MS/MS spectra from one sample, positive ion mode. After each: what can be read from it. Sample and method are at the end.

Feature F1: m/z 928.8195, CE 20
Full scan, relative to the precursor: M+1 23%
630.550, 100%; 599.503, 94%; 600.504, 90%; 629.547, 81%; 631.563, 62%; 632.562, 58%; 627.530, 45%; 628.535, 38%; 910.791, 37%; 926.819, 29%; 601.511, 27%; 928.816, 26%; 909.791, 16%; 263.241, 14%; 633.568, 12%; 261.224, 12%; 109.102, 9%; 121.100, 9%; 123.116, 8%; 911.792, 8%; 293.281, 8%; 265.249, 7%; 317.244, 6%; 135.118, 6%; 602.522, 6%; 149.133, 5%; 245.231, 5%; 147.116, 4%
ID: Composition C59H108NO6+; not identified further. The selected precursor is its M+2 isotope peak. Observed at 8.9 min.

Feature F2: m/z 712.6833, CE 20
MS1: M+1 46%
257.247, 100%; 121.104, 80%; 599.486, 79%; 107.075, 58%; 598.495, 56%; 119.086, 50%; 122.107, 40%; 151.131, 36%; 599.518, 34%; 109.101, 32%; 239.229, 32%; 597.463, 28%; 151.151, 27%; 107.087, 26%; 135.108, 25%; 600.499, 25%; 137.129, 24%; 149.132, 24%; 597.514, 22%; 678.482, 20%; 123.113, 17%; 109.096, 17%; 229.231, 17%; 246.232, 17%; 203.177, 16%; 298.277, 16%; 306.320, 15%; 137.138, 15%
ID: Ion formula probably C44H90NO5+. A better scan would help confirm this. Some main peaks are unassigned, so the spectrum may be mixed. Observed at 8.9 min.

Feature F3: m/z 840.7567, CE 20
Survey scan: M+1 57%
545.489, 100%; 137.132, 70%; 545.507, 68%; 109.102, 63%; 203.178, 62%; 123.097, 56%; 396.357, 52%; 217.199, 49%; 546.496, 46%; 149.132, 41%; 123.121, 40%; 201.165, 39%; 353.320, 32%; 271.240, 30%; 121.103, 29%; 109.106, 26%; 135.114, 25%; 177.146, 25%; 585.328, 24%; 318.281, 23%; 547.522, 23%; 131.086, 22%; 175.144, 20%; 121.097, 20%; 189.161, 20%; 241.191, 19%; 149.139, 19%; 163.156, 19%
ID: Fragments with one fitting formula: 163.156 C6H19N4O+, 149.139 C5H17N4O+, 131.086 C10H11+, 109.102 C8H13+. Observed at 8.9 min.

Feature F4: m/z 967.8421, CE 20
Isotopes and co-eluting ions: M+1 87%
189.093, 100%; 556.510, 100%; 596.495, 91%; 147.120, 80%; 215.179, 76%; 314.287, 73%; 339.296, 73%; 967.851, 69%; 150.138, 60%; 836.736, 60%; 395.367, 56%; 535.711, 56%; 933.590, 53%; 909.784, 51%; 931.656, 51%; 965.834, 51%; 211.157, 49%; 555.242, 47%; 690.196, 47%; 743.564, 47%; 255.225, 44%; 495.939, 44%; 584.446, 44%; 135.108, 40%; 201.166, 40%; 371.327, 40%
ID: Composition C61H111N2O6+; not identified further. Another ion of the same compound would help confirm this. Observed at 8.9 min.

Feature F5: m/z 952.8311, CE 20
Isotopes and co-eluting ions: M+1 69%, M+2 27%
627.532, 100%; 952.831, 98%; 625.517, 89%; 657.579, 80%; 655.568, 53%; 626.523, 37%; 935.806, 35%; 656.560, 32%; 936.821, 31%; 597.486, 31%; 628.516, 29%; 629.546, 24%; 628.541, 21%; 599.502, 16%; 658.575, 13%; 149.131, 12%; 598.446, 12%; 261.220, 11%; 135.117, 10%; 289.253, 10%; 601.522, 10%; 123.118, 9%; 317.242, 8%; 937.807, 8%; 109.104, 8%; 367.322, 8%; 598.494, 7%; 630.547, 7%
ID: Composition C61H110NO6+; not identified further. Observed at 8.9 min.
Annotated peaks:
- 289.253 C20H33O+
- 367.322 C23H43O3+
- 597.486 C39H65O4+
- 598.446 C37H60NO5+
- 599.502 C39H67O4+
- 601.522 C39H69O4+
- 625.517 C41H69O4+
- 628.541 C41H72O4+•
- 655.568 C43H75O4+
- 656.560 C42H74NO4+
- 658.575 C42H76NO4+
- 935.806 C61H107O6+ loss of NH3
- 936.821 C61H108O6+•
- 952.831 C61H110NO6+ precursor

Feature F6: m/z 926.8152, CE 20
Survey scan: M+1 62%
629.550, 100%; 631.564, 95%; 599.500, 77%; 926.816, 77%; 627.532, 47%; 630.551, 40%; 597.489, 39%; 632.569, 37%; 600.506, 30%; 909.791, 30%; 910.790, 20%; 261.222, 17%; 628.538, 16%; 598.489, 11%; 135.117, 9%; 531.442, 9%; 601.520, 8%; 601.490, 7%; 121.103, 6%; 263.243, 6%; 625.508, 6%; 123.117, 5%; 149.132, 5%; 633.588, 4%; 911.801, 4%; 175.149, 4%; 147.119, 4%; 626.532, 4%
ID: Composition C59H108NO6+; not identified further. Observed at 8.9 min.

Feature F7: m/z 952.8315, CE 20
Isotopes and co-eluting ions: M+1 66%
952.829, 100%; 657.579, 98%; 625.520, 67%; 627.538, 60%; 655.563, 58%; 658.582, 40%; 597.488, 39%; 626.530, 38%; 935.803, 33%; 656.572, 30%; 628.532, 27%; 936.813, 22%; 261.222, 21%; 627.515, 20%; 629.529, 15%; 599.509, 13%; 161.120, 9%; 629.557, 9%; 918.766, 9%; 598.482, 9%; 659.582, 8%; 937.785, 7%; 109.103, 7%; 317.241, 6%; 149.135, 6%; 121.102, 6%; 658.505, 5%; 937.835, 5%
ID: Composition C61H110NO6+; not identified further. Observed at 8.9 min.
Annotated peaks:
- 261.222 C18H29O+
- 597.488 C39H65O4+
- 598.482 C38H64NO4+
- 599.509 C39H67O4+
- 625.520 C41H69O4+
- 626.530 C41H70O4+•
- 627.538 C41H71O4+
- 628.532 C40H70NO4+
- 656.572 C43H76O4+•
- 658.505 C40H68NO6+
- 935.803 C61H107O6+ loss of NH3
- 936.813 C61H108O6+•
- 952.829 C61H110NO6+ precursor

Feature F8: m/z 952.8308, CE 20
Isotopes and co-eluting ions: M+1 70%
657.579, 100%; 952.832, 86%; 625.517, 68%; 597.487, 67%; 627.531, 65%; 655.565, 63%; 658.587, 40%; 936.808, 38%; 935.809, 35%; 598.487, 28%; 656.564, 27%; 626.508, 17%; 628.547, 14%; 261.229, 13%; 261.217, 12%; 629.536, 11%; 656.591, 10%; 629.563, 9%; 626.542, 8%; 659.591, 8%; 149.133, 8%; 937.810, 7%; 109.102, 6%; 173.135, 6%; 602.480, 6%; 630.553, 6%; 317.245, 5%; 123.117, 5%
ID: Composition C61H110NO6+; not identified further. Likely class: Glycerolipids. Observed at 8.9 min.
Annotated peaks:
- 109.102 C8H13+
- 149.133 C11H17+
- 597.487 C39H65O4+
- 598.487 C38H64NO4+
- 602.480 C37H64NO5+
- 625.517 C41H69O4+
- 628.547 C41H72O4+•
- 655.565 C43H75O4+
- 656.564 C42H74NO4+
- 935.809 C61H107O6+ loss of NH3
- 936.808 C60H106NO6+ loss of CH4
- 952.832 C61H110NO6+ precursor

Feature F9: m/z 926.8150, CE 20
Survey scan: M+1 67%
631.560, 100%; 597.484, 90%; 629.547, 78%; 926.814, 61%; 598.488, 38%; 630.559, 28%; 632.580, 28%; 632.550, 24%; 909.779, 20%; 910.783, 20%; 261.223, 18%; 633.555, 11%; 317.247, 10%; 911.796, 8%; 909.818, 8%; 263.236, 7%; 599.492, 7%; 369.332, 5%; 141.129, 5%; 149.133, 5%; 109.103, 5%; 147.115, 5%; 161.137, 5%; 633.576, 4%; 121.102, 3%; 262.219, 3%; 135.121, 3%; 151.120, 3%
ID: Composition C59H108NO6+; not identified further. Observed at 8.9 min.

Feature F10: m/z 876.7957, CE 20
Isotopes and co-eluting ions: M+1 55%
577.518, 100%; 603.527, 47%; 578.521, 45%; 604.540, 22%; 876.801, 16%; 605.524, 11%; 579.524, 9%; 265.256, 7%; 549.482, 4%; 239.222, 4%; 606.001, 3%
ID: Composition C55H106NO6+; not identified further. A better scan would help confirm this. Observed at 8.9 min.
Annotated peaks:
- 577.518 C37H69O4+
- 603.527 C38H69NO4+•
- 876.801 C55H106NO6+ precursor

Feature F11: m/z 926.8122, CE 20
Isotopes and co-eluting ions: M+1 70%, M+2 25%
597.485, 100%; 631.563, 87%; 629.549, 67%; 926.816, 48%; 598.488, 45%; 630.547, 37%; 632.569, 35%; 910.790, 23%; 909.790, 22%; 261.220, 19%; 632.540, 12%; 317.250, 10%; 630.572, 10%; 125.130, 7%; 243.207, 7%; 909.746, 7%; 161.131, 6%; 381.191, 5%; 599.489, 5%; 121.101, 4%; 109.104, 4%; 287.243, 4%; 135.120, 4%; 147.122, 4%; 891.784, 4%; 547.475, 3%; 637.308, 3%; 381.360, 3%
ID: Composition C59H108NO6+; not identified further. Observed at 9.0 min.

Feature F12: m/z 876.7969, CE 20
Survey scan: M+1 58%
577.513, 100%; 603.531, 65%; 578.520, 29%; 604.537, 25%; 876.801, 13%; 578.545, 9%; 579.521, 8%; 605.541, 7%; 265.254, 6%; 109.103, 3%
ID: Composition C55H106NO6+; not identified further. A better scan would help confirm this. Some main peaks are unassigned, so the spectrum may be mixed. Observed at 9.0 min.

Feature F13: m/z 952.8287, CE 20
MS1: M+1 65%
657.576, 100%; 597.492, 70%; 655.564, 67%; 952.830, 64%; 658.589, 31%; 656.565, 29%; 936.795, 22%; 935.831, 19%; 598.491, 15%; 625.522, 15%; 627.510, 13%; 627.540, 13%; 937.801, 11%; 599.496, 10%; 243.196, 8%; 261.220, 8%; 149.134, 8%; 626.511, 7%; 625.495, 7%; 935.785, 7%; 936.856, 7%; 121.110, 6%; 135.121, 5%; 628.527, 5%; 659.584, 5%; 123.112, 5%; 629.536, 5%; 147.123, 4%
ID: Composition C61H110NO6+; not identified further. A better scan would help confirm this. Observed at 9.0 min.
Annotated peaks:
- 243.196 C14H27O3+
- 597.492 C39H65O4+
- 625.522 C41H69O4+
- 627.540 C41H71O4+
- 655.564 C43H75O4+
- 658.589 C43H78O4+•
- 935.831 C61H109NO5+•
- 952.830 C61H110NO6+ precursor

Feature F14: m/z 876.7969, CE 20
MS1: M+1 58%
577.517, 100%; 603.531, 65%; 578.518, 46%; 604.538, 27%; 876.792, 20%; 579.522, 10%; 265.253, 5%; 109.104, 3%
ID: Composition C55H106NO6+; not identified further. A better scan would help confirm this. Observed at 9.0 min.
Annotated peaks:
- 265.253 C18H33O+
- 577.517 C37H69O4+

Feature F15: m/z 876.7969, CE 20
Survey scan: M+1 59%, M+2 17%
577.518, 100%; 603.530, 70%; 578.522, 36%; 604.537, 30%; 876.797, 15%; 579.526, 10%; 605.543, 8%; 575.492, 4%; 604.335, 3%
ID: Composition C55H106NO6+; not identified further. A better scan would help confirm this. Observed at 9.0 min.

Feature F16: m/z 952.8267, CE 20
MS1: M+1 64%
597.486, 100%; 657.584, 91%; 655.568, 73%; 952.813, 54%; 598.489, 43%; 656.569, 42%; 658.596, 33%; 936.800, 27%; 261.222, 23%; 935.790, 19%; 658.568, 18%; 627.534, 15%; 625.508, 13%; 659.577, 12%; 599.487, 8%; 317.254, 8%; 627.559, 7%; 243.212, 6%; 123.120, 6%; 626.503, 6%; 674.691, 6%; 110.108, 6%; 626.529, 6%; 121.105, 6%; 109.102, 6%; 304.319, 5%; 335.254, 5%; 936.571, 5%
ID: Composition C61H110NO6+; not identified further. A better scan would help confirm this. Observed at 9.0 min.
Annotated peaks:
- 109.102 C8H13+
- 243.212 C18H27+
- 261.222 C18H29O+
- 597.486 C39H65O4+
- 625.508 C40H67NO4+•
- 627.534 C41H71O4+
- 627.559 C38H75O6+
- 655.568 C43H75O4+
- 657.584 C43H77O4+
- 658.596 C43H78O4+•
- 936.800 C60H106NO6+ loss of CH4

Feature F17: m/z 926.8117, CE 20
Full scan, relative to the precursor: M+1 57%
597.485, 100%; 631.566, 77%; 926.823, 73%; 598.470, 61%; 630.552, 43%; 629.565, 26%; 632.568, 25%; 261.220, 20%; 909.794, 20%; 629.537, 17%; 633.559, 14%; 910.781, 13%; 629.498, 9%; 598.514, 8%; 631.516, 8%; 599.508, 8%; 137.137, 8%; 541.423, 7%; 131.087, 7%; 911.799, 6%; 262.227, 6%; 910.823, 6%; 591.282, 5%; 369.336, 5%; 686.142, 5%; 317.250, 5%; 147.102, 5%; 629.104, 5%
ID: Composition C59H108NO6+; not identified further. A better scan would help confirm this. Observed at 9.0 min.

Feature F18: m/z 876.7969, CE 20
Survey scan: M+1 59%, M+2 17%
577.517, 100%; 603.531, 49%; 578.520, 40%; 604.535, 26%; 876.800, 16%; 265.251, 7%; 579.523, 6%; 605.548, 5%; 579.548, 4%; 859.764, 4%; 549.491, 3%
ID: Composition C55H106NO6+; not identified further. A better scan would help confirm this. Observed at 9.0 min.

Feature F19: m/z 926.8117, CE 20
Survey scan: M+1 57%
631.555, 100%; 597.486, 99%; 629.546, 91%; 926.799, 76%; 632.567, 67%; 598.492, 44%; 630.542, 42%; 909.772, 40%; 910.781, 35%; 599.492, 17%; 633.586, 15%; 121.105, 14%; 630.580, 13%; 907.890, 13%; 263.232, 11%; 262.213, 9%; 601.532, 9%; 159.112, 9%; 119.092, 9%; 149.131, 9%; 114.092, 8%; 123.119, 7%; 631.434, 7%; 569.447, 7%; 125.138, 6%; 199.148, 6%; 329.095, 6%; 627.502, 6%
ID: Composition C59H108NO6+; not identified further. A better scan would help confirm this. Observed at 9.0 min.

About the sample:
Listed for the study as a whole: Arabidopsis thaliana, Oryza sativa, Solanum melongena, blank sample
Acquired on: Waters XEVO-G2QTOF
Project: A lipidome atlas in MS-DIAL 4 (Plants study)
Repository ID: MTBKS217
